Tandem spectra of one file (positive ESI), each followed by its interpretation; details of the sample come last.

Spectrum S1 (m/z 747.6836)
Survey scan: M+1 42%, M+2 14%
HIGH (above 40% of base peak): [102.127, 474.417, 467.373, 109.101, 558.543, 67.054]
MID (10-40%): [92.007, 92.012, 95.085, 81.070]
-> Low-mass fragments fit 109.101 C8H13+, 102.127 C6H16N+, 95.085 C7H11+, 81.070 C6H9+, 67.054 C5H7+. No formula scored well. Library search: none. RT = 1305 s Energy setting: 30.

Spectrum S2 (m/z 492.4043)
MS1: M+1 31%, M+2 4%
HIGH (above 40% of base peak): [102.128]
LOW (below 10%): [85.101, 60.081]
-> Ion formula probably C30H54NO4+. RT = 1306 s Energy setting: 30.

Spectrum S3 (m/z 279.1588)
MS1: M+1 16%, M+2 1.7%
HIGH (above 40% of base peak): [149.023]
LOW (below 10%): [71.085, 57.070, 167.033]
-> Fragments: 149.023 C8H5O3+, 71.085 C5H11+, 57.070 C4H9+. [M+H]+ of C16H22O4; best candidate, uncertain: MEHP, CCCCC(CC)COC(=O)c1ccccc1C(=O)O. Class: Benzene and substituted derivatives. RT = 1307 s Energy setting: 30.
Chance of each structure for C16H22O4 [M+H]+: MEHP, CCCCC(CC)COC(=O)c1ccccc1C(=O)O, p=0.66; Octyl hydrogen phthalate, CCCCCCCCOC(=O)c1ccccc1C(=O)O, p=0.04; other, p=0.30

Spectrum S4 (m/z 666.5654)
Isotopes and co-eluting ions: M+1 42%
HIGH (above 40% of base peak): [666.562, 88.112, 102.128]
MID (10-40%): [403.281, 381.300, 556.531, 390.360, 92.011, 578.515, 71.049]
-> Ion formula probably C40H76NO6+. RT = 1307 s Energy setting: 30.

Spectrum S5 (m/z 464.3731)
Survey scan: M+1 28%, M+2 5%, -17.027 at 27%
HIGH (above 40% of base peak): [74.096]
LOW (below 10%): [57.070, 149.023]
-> Fragments: 74.096 C4H12N+, 57.070 C4H9+. Ion formula probably C28H50NO4+. RT = 1308 s Energy setting: 30.

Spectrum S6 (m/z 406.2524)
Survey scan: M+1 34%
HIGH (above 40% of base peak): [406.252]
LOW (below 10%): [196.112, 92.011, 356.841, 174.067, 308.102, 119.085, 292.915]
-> Ion formula probably C30H32N+. A better scan would help confirm this. RT = 1308 s Energy setting: 30.

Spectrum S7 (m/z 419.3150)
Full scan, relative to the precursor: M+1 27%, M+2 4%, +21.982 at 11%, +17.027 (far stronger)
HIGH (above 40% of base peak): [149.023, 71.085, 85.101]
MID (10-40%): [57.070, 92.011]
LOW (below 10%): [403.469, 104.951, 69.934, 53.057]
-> Assigned ions: 149.023 C8H5O3+, 85.101 C6H13+, 71.085 C5H11+. Likely formula C26H42O4 ([M+H]+, ion C26H43O4+). Class: Benzene and substituted derivatives. RT = 1308 s Energy setting: 30.
Chance of each structure for C26H42O4 [M+H]+: Diisononyl phthalate, CC(C)CCCCCCOC(=O)c1ccccc1C(=O)OCCCCCCC(C)C, p=0.30; Bis(3,5,5-trimethylhexyl) phthalate, CC(CCOC(=O)c1ccccc1C(=O)OCCC(C)CC(C)(C)C)CC(C)(C)C, p=0.05; bis(2,4-dimethylheptyl) benzene-1,2-dicarboxylate, CCCC(C)CC(C)COC(=O)c1ccccc1C(=O)OCC(C)CC(C)CCC, p=0.03; other, p=0.62

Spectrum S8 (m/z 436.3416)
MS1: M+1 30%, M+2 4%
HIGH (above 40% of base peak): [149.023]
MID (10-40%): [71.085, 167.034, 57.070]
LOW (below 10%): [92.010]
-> Fragments: 167.034 C8H7O4+, 149.023 C8H5O3+, 71.085 C5H11+, 57.070 C4H9+. Likely formula C26H42O4 ([M+NH4]+, ion C26H46NO4+). Class: Benzene and substituted derivatives. RT = 1310 s Energy setting: 30.
Chance of each structure for C26H42O4 [M+NH4]+: Dinonyl phthalate, CCCCCCCCCOC(=O)c1ccccc1C(=O)OCCCCCCCCC, p=0.11; Octyl decyl phthalate, CCCCCCCCCCOC(=O)c1ccccc1C(=O)OCCCCCCCC, p=0.05; 1-O-heptyl 2-O-undecyl benzene-1,2-dicarboxylate, CCCCCCCCCCCOC(=O)c1ccccc1C(=O)OCCCCCCC, p=0.04; bis(2-ethylheptyl) benzene-1,2-dicarboxylate, CCCCCC(CC)COC(=O)c1ccccc1C(=O)OCC(CC)CCCCC, p=0.03; other, p=0.77

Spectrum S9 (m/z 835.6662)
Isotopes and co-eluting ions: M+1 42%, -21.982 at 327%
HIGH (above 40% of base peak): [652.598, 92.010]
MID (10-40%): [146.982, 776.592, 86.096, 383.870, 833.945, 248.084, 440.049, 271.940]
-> Losses from the precursor: C3H9N to 776.592. Likely the lipid SM 42:2;O2 (C47H93N2O6P, [M+Na]+). RT = 1310 s Energy setting: 30.

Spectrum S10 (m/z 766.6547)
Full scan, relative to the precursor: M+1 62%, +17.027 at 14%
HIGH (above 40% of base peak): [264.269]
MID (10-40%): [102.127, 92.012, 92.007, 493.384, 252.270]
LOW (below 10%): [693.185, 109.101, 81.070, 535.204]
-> Fragments: 264.269 C18H34N+, 109.101 C8H13+, 102.127 C6H16N+, 81.070 C6H9+. Likely the lipid HexCer 40:1;O2 (C46H89NO8, [M+H-H2O]+). RT = 1310 s Energy setting: 30.

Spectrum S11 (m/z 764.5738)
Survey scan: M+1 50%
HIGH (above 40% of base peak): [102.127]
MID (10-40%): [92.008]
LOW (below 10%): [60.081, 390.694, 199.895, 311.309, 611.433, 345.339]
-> Low-mass fragments fit 102.127 C6H16N+, 60.081 C3H10N+. No formula scored well. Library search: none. RT = 1311 s Energy setting: 30.

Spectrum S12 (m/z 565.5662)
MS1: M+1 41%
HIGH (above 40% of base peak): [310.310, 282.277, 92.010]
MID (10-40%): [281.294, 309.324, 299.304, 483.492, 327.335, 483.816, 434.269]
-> Tentatively N-[2-(hexadecanoylamino)ethyl]octadecanamide, CCCCCCCCCCCCCCCCCC(=O)NCCNC(=O)CCCCCCCCCCCCCCC or a related isomer (C36H72N2O2, [M+H]+). RT = 1311 s Energy setting: 30.

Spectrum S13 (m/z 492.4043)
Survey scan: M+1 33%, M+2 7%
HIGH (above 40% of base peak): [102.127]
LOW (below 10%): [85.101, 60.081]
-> Ion formula probably C30H54NO4+. RT = 1313 s Energy setting: 30.

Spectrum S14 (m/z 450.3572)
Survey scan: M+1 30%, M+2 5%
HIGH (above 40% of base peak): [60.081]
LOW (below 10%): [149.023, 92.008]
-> Ion formula C27H48NO4+; adduct and structure open. A better scan would help confirm this. RT = 1313 s Energy setting: 30.

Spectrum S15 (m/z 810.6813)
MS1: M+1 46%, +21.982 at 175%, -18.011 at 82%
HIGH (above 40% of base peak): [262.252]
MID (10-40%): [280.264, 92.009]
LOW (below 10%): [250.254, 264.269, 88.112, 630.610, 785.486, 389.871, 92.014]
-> Likely the lipid HexCer 42:2;O2 (C48H91NO8, [M+H]+). A better scan would help confirm this. RT = 1313 s Energy setting: 30.

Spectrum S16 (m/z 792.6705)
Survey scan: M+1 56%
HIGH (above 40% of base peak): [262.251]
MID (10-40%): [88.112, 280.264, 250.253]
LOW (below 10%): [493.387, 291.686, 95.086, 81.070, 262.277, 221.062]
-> Fragments: 262.251 C18H32N+, 250.253 C17H32N+, 88.112 C5H14N+. Tentatively the lipid HexCer 42:2;O2 (C48H91NO8, [M+H-H2O]+). RT = 1313 s Energy setting: 30.

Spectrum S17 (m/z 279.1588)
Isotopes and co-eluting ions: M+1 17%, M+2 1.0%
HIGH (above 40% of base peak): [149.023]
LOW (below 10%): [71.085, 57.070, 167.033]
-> Peaks explained: 149.023 C8H5O3+, 71.085 C5H11+. [M+H]+ of C16H22O4; best candidate, uncertain: MEHP, CCCCC(CC)COC(=O)c1ccccc1C(=O)O. Class: Benzene and substituted derivatives. RT = 1314 s Energy setting: 30.
Chance of each structure for C16H22O4 [M+H]+: MEHP, CCCCC(CC)COC(=O)c1ccccc1C(=O)O, p=0.66; Octyl hydrogen phthalate, CCCCCCCCOC(=O)c1ccccc1C(=O)O, p=0.04; other, p=0.30

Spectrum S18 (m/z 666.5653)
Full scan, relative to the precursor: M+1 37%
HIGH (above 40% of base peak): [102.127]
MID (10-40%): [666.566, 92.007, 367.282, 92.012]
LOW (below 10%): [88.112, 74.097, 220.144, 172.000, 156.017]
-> Ion formula C40H76NO6+; adduct and structure open. Class: Glycerolipids. A better scan would help confirm this. RT = 1314 s Energy setting: 30.

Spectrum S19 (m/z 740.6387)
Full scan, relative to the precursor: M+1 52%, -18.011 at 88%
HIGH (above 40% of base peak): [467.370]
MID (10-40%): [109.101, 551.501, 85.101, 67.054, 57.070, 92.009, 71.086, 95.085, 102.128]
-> Peaks explained: 551.501 C35H67O4+, 109.101 C8H13+, 85.101 C6H13+, 67.054 C5H7+. Ion formula C44H86NO7+; adduct and structure open. Class: Glycerolipids. RT = 1314 s Energy setting: 30.

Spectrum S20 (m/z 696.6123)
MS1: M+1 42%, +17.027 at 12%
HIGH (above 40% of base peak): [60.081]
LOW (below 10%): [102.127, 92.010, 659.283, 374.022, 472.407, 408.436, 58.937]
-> Main product ions: 102.127 C6H16N+, 60.081 C3H10N+. Ion formula probably C42H82NO6+. RT = 1314 s Energy setting: 30.

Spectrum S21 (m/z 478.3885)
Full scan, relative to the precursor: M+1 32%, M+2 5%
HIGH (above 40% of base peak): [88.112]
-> Ion formula probably C29H52NO4+. RT = 1314 s Energy setting: 30.

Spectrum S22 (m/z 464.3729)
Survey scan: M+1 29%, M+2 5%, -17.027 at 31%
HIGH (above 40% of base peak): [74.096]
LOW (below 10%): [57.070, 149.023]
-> Ion formula probably C28H50NO4+. RT = 1315 s Energy setting: 30.

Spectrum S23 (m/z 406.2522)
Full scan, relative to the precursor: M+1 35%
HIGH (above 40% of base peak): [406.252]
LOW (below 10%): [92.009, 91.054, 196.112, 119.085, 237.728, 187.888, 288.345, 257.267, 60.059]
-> Ion formula probably C30H32N+. RT = 1315 s Energy setting: 30.

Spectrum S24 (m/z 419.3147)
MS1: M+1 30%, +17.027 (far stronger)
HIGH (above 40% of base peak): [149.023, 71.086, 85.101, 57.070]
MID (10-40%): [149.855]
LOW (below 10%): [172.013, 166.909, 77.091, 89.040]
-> Fragment formulas: 149.023 C8H5O3+, 71.086 C5H11+. Likely formula C26H42O4 ([M+H]+, ion C26H43O4+). Class: Benzene and substituted derivatives. RT = 1317 s Energy setting: 30.
Chance of each structure for C26H42O4 [M+H]+: Diisononyl phthalate, CC(C)CCCCCCOC(=O)c1ccccc1C(=O)OCCCCCCC(C)C, p=0.30; Bis(3,5,5-trimethylhexyl) phthalate, CC(CCOC(=O)c1ccccc1C(=O)OCCC(C)CC(C)(C)C)CC(C)(C)C, p=0.05; bis(2,4-dimethylheptyl) benzene-1,2-dicarboxylate, CCCC(C)CC(C)COC(=O)c1ccccc1C(=O)OCC(C)CC(C)CCC, p=0.03; other, p=0.62

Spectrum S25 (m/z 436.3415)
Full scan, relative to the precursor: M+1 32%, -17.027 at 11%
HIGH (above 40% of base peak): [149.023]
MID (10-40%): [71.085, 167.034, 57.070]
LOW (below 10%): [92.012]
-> Assigned ions: 167.034 C8H7O4+, 149.023 C8H5O3+, 71.085 C5H11+, 57.070 C4H9+. Likely formula C26H42O4 ([M+NH4]+, ion C26H46NO4+). Class: Benzene and substituted derivatives. RT = 1317 s Energy setting: 30.
Chance of each structure for C26H42O4 [M+NH4]+: Dinonyl phthalate, CCCCCCCCCOC(=O)c1ccccc1C(=O)OCCCCCCCCC, p=0.11; Octyl decyl phthalate, CCCCCCCCCCOC(=O)c1ccccc1C(=O)OCCCCCCCC, p=0.05; 1-O-heptyl 2-O-undecyl benzene-1,2-dicarboxylate, CCCCCCCCCCCOC(=O)c1ccccc1C(=O)OCCCCCCC, p=0.04; bis(2-ethylheptyl) benzene-1,2-dicarboxylate, CCCCCC(CC)COC(=O)c1ccccc1C(=O)OCC(CC)CCCCC, p=0.03; other, p=0.77

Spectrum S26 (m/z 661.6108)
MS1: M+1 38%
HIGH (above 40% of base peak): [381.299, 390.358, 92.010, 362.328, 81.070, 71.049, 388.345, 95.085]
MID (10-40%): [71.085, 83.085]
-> Low-mass fragments fit 95.085 C7H11+, 83.085 C6H11+, 81.070 C6H9+, 71.085 C5H11+, 71.049 C4H7O+. No formula scored well. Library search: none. RT = 1317 s Energy setting: 30.

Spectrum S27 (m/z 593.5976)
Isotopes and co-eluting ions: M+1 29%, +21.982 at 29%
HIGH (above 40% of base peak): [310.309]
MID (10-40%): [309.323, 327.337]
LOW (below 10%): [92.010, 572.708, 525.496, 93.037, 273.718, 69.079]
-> Tentatively CCCCCCCCCCCCCCCCCC(=O)NCCNC(=O)CCCCCCCCCCCCCCCCC or a related isomer (C38H76N2O2, [M+H]+). A better scan would help confirm this. RT = 1317 s Energy setting: 30.
Chance of each structure for C38H76N2O2 [M+H]+: CCCCCCCCCCCCCCCCCC(=O)NCCNC(=O)CCCCCCCCCCCCCCCCC, p=0.56; N-(2-aminoethyl)-N-octadecanoyloctadecanamide, CCCCCCCCCCCCCCCCCC(=O)N(CCN)C(=O)CCCCCCCCCCCCCCCCC, p=0.04; CC(C)CCCCCCCCCCCCCCC(=O)NCCNC(=O)CCCCCCCCCCCCCCC(C)C, p=0.03; other, p=0.37

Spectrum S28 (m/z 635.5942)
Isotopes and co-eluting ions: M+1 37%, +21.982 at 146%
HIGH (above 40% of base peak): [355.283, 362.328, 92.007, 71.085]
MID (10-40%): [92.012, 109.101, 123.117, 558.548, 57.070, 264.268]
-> Low-mass fragments fit 123.117 C9H15+, 109.101 C8H13+, 71.085 C5H11+, 57.070 C4H9+. No formula scored well. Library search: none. RT = 1319 s Energy setting: 30.

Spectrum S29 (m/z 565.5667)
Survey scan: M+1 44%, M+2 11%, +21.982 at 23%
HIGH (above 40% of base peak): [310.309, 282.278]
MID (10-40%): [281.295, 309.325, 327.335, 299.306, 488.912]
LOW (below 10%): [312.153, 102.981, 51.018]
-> Tentatively N-[2-(hexadecanoylamino)ethyl]octadecanamide, CCCCCCCCCCCCCCCCCC(=O)NCCNC(=O)CCCCCCCCCCCCCCC or a related isomer (C36H72N2O2, [M+H]+). Class: Fatty Acyls. RT = 1319 s Energy setting: 30.
Chance of each structure for C36H72N2O2 [M+H]+: N-[2-(hexadecanoylamino)ethyl]octadecanamide, CCCCCCCCCCCCCCCCCC(=O)NCCNC(=O)CCCCCCCCCCCCCCC, p=0.63; other, p=0.37

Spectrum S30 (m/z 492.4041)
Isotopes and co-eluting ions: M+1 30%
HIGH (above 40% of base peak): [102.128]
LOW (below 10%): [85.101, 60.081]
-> Ion formula probably C30H54NO4+. RT = 1320 s Energy setting: 30.

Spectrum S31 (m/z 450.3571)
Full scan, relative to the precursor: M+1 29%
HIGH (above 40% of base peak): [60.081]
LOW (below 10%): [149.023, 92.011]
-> Ion formula C27H48NO4+; adduct and structure open. A better scan would help confirm this. RT = 1320 s Energy setting: 30.

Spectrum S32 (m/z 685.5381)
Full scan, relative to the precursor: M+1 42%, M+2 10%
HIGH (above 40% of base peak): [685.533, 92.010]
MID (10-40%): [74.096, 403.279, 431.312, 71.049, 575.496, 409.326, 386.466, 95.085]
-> Ion formula C41H74NaO6+; adduct and structure open. This ion alone may not settle the call. RT = 1320 s Energy setting: 30.

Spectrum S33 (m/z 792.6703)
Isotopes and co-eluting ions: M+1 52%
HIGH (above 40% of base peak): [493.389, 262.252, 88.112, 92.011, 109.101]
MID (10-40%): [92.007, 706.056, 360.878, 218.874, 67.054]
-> Peaks explained: 493.389 C30H53O5+, 262.252 C18H32N+, 109.101 C8H13+, 88.112 C5H14N+. Ion formula probably C48H90NO7+. RT = 1320 s Energy setting: 30.

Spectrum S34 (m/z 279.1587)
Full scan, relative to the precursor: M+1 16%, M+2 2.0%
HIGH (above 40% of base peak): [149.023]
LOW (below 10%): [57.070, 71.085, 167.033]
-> Peaks explained: 149.023 C8H5O3+, 71.085 C5H11+, 57.070 C4H9+. [M+H]+ of C16H22O4; best candidate, uncertain: MEHP, CCCCC(CC)COC(=O)c1ccccc1C(=O)O. Class: Benzene and substituted derivatives. RT = 1321 s Energy setting: 30.
Chance of each structure for C16H22O4 [M+H]+: MEHP, CCCCC(CC)COC(=O)c1ccccc1C(=O)O, p=0.66; Octyl hydrogen phthalate, CCCCCCCCOC(=O)c1ccccc1C(=O)O, p=0.04; other, p=0.30

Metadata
Species: Mus musculus
MS platform: Thermo Q Exactive Orbitrap
Preparation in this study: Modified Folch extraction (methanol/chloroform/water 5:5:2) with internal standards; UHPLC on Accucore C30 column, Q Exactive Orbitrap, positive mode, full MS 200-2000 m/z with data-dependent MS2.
Genotype: Bckdha knockout
Material: differentiated adipocytes (cultured cells)
Dose: 100 uM
Treatment: iso-FA 16:0[D7] tracer
Time: 96 h
Cobalamin: 500 nM
Strain: 3T3-L1
Title: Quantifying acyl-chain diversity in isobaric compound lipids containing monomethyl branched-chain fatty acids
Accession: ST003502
